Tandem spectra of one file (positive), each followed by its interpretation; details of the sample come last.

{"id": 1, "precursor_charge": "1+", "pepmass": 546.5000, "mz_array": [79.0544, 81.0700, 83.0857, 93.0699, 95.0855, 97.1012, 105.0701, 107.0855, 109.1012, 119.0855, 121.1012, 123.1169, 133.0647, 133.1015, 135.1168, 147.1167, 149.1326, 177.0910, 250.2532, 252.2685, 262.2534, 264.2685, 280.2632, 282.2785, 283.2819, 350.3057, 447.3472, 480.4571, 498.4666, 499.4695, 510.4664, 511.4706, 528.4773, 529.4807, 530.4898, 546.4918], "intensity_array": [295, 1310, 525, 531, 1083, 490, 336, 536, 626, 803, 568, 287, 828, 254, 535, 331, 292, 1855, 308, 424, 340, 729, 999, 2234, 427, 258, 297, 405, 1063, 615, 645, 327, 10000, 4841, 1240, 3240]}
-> Fragments with one fitting formula: 119.0855 C9H11+, 109.1012 C8H13+, 107.0855 C8H11+, 95.0855 C7H11+, 93.0699 C7H9+, 83.0857 C6H11+, 81.0700 C6H9+. Eluted at 8.2 min.

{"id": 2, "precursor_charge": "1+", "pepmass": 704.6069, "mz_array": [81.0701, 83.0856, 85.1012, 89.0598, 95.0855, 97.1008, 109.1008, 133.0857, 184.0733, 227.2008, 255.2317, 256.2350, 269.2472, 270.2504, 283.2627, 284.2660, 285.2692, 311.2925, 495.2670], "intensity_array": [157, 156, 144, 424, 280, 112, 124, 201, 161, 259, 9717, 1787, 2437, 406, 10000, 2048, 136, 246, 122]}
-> Tentative formulas, best first: C40H82NO8+ (73% of fragment height). Eluted at 8.2 min.

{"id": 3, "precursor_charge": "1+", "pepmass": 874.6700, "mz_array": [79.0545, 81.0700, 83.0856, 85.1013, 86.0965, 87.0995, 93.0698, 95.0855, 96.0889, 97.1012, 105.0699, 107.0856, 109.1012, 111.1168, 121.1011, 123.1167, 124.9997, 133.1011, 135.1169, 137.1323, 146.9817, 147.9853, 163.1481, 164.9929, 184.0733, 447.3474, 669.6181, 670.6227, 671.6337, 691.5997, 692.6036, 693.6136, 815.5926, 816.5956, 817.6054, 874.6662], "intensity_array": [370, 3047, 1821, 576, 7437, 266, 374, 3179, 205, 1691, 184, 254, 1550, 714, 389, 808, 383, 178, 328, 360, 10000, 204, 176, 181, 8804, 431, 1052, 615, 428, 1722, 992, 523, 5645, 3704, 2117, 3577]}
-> Fragments with one fitting formula: 111.1168 C8H15+, 109.1012 C8H13+, 97.1012 C7H13+, 95.0855 C7H11+, 86.0965 C5H12N+, 85.1013 C6H13+, 83.0856 C6H11+, 81.0700 C6H9+. Eluted at 8.2 min.

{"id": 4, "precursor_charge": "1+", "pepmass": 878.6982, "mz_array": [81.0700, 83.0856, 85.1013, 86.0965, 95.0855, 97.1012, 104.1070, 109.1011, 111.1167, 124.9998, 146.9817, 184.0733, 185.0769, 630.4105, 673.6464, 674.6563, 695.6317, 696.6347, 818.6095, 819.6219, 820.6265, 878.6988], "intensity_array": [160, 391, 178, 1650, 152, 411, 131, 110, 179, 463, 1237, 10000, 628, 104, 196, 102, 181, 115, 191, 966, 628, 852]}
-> Lipid PC O-44:5 (C52H96NO7P, [M+H]+); chains and positions are not fixed. A better scan would help confirm this. (p = 0.91). Eluted at 8.3 min.
Fragment ions: 878.6988 = C52H97NO7P+ (precursor); 819.6219 = C49H88O7P+; 184.0733 = C5H15NO4P+; 124.9998 = C2H6O4P+; 97.1012 = C7H13+; 86.0965 = C5H12N+

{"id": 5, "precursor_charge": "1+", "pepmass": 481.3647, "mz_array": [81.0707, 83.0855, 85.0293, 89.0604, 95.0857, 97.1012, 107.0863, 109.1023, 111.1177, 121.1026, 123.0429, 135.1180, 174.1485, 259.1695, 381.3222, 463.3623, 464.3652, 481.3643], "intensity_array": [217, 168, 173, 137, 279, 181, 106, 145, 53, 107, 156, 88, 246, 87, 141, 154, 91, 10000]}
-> Best ion formula, uncertain: C30H50NaO3+. (p = 0.69). Eluted at 8.3 min.
Fragment ions: 481.3643 = C30H50NaO3+ (precursor); 464.3652 = C30H49NaO2+•; 259.1695 = C17H23O2+; 111.1177 = C8H15+; 107.0863 = C8H11+; 97.1012 = C7H13+; 95.0857 = C7H11+; 85.0293 = C4H5O2+; 83.0855 = C6H11+; 81.0707 = C6H9+

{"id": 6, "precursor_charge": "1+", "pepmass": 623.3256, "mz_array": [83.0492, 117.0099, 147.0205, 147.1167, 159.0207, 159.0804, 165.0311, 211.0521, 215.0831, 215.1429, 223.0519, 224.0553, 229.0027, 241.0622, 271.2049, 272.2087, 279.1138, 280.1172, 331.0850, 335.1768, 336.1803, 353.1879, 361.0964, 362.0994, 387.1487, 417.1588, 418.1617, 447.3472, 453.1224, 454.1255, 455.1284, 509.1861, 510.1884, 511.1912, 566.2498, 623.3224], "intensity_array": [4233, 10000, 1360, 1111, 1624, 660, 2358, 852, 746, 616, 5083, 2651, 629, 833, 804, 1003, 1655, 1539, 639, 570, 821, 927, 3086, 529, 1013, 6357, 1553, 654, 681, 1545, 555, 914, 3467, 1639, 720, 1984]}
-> Fragments with one fitting formula: 147.1167 C11H15+, 83.0492 C5H7O+. Eluted at 8.3 min.

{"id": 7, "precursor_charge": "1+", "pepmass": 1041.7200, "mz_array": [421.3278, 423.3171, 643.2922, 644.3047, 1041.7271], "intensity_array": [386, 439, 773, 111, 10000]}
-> Best ion formula, uncertain: C52H106NaO18+. This ion alone may not settle the call. Eluted at 8.3 min.

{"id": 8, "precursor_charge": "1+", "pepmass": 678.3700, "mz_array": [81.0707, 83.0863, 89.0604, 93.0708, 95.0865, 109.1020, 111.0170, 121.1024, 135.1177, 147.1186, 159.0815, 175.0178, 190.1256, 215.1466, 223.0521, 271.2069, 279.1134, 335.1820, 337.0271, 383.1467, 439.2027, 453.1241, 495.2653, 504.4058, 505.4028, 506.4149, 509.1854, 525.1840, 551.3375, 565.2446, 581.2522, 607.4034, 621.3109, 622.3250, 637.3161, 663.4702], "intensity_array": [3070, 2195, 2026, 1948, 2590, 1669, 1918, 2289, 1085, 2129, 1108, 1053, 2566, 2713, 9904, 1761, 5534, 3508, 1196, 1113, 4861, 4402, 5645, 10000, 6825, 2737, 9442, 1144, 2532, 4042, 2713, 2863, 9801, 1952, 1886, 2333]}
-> Fragments with one fitting formula: 109.1020 C8H13+, 93.0708 C7H9+, 89.0604 C4H9O2+, 83.0863 C6H11+, 81.0707 C6H9+. Often a marker: 89.0604 (polyethylene glycol unit); isomers are possible. Eluted at 8.4 min.

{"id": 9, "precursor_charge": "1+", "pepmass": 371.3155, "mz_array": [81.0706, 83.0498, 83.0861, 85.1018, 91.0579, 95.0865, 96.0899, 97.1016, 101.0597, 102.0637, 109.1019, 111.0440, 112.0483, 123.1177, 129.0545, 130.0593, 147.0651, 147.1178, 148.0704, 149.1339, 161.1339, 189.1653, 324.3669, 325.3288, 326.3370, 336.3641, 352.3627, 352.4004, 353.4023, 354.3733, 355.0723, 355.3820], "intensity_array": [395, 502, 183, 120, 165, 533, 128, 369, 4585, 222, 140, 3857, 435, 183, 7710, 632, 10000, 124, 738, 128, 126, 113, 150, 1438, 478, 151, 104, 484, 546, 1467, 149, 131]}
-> Likely Di(2-ethylhexyl) adipate, CCCCC(CC)COC(=O)CCCCC(=O)OCC(CC)CCCC (C22H42O4, [M+H]+). Likely class: Fatty Acyls. (p = 0.83). Eluted at 8.4 min.
Ranked candidates for C22H42O4 [M+H]+: Di(2-ethylhexyl) adipate, CCCCC(CC)COC(=O)CCCCC(=O)OCC(CC)CCCC 0.83; none of these 0.17
Fragment ions: 147.0651 = C6H11O4+; 129.0545 = C6H9O3+; 111.0440 = C6H7O2+; 101.0597 = C5H9O2+; 95.0865 = C7H11+; 83.0498 = C5H7O+

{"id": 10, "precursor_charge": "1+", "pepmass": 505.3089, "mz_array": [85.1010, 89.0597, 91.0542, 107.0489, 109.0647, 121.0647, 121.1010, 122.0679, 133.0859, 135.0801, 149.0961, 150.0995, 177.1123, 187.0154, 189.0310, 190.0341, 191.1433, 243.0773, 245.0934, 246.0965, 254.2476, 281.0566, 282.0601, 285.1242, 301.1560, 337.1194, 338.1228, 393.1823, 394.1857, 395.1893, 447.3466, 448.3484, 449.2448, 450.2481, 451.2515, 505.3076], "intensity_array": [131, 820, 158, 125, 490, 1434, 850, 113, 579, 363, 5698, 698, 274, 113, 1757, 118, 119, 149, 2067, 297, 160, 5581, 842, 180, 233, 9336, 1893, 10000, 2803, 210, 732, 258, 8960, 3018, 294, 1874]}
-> Neutral losses: C4H8 to 449.2448. Fragments with one fitting formula: 89.0597 C4H9O2+. Eluted at 8.4 min.

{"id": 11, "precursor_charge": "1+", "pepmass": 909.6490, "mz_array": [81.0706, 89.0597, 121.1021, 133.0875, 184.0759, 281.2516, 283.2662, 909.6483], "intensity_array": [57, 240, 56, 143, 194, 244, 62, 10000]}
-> Fragments with one fitting formula: 89.0597 C4H9O2+, 81.0706 C6H9+. Often a marker: 89.0597 (polyethylene glycol unit); isomers are possible. Eluted at 8.4 min.

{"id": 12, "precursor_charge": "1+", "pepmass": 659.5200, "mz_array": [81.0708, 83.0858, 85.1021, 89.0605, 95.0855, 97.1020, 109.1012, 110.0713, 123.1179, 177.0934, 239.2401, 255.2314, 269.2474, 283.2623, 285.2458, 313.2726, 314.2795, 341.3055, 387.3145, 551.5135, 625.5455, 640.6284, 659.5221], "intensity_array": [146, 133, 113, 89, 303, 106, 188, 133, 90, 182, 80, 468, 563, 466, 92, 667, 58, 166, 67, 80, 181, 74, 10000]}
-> Fragments with one fitting formula: 109.1012 C8H13+, 97.1020 C7H13+, 95.0855 C7H11+, 89.0605 C4H9O2+, 85.1021 C6H13+, 83.0858 C6H11+, 81.0708 C6H9+. Tentative formulas, best first: C36H71N2O8+ (76% of fragment height). Eluted at 8.4 min.

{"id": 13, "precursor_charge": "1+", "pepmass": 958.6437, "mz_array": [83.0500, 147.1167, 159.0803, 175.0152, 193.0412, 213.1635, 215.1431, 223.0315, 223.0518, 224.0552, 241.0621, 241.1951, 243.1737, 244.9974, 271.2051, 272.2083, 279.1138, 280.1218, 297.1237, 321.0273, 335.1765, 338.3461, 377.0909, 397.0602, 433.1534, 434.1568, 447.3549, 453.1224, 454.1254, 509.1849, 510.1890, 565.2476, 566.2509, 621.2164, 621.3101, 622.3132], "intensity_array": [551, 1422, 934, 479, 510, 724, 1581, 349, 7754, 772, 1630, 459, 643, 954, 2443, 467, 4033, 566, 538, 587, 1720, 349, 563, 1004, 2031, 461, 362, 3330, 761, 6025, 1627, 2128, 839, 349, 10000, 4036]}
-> Fragments with one fitting formula: 147.1167 C11H15+, 83.0500 C5H7O+. Eluted at 8.5 min.

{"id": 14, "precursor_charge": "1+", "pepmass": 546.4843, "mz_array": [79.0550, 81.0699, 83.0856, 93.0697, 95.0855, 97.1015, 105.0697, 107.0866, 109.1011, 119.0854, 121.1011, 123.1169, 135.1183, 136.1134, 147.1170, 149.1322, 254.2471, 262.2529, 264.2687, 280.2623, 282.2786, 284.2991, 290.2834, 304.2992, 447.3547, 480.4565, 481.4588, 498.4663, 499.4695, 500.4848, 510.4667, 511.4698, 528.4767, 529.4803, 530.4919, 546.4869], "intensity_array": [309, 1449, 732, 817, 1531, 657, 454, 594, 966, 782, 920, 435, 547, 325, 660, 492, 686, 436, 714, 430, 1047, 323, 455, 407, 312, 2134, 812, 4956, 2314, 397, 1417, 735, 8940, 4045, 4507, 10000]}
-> Best ion formula, uncertain: C35H64NO3+. A better scan would help confirm this. (p = 0.70). Eluted at 8.5 min.
Fragment ions: 546.4869 = C35H64NO3+ (precursor); 528.4767 = C35H62NO2+; 510.4667 = C35H60NO+; 500.4848 = C34H62NO+; 498.4663 = C34H60NO+; 480.4565 = C34H58N+; 304.2992 = C21H38N+; 290.2834 = C20H36N+; 282.2786 = C18H36NO+; 280.2623 = C18H34NO+; 264.2687 = C18H34N+; 262.2529 = C18H32N+; 254.2471 = C16H32NO+; 149.1322 = C11H17+; 147.1170 = C11H15+; 119.0854 = C9H11+; 109.1011 = C8H13+; 105.0697 = C8H9+; 97.1015 = C7H13+; 95.0855 = C7H11+; 93.0697 = C7H9+; 83.0856 = C6H11+; 81.0699 = C6H9+

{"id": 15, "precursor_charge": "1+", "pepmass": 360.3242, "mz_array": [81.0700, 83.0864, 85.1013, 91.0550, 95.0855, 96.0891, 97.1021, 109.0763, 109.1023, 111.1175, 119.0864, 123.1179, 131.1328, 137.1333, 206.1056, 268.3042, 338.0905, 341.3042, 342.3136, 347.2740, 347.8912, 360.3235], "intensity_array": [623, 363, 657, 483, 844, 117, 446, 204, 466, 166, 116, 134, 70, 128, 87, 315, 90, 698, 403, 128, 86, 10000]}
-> Tentatively the lipid FA 22:1 amide (C22H43NO, [M+Na]+). This ion alone may not settle the call. (p = 0.91). Eluted at 8.5 min.
Fragment ions: 360.3235 = C22H43NNaO+ (precursor); 342.3136 = C22H41NNa+; 137.1333 = C10H17+; 119.0864 = C9H11+; 111.1175 = C8H15+; 97.1021 = C7H13+; 95.0855 = C7H11+; 91.0550 = C7H7+; 85.1013 = C6H13+; 83.0864 = C6H11+; 81.0700 = C6H9+

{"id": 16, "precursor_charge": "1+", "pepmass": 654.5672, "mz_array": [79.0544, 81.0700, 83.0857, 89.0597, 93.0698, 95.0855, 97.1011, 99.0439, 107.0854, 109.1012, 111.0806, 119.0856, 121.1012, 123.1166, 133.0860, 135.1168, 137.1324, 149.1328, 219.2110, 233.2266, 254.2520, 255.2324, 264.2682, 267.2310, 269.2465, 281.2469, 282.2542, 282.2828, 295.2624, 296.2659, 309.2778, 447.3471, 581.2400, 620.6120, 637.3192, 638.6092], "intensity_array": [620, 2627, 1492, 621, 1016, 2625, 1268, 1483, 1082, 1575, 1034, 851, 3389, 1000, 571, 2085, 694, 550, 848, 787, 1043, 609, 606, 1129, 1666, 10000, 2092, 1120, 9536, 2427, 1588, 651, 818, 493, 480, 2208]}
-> Best ion formula, uncertain: C39H76NO6+. Eluted at 8.6 min.
Fragment ions: 309.2778 = C20H37O2+; 295.2624 = C19H35O2+; 281.2469 = C18H33O2+; 269.2465 = C17H33O2+; 267.2310 = C17H31O2+; 264.2682 = C18H34N+; 255.2324 = C16H31O2+; 233.2266 = C17H29+; 219.2110 = C16H27+; 149.1328 = C11H17+; 137.1324 = C10H17+; 119.0856 = C9H11+; 111.0806 = C7H11O+; 109.1012 = C8H13+; 107.0854 = C8H11+; 99.0439 = C5H7O2+; 97.1011 = C7H13+; 95.0855 = C7H11+; 93.0698 = C7H9+; 83.0857 = C6H11+; 81.0700 = C6H9+; 79.0544 = C6H7+

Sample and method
Organisms in the study include: Homo sapiens, Propionibacterium acnes
MS platform: Q Exactive
Preparation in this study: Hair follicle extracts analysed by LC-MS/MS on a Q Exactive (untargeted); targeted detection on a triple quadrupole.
Project: hair follicles propimycin detection
Repository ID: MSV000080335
